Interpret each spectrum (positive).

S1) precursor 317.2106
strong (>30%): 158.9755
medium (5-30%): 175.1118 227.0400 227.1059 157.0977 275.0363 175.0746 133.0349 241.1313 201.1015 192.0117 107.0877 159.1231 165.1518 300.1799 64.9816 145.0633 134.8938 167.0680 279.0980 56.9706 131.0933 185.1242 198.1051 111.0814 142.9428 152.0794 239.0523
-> Best ion formula, uncertain: C20H29O3+. Much of the strong signal is not assigned to this ion. It comes off at 514 s.

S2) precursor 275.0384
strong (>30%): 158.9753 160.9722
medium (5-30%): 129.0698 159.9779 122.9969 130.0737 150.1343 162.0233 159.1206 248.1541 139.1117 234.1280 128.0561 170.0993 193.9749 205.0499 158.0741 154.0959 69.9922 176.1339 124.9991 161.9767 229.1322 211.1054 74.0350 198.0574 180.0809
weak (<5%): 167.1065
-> Best ion formula, uncertain: C16H13Cl2+. (p = 0.84). It comes off at 517 s.
Peaks:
129.0698 = C10H9+
158.9753 = C7H5Cl2+

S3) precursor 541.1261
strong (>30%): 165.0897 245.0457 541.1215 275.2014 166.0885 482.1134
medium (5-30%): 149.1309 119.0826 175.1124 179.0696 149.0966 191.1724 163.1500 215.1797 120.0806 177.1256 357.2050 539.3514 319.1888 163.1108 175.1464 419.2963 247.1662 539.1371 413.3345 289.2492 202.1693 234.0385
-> By mass alone: 149.0966 C10H13O+, 120.0806 C8H10N+. No confident formula. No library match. It comes off at 519 s.

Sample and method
Listed for the study as a whole: Homo sapiens, Rattus norvegicus
Instrument: maXis
Preparation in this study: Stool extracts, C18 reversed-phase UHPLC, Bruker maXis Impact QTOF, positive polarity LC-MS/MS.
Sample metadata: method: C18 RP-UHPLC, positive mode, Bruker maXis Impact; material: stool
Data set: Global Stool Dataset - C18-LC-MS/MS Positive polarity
Tags: Stool
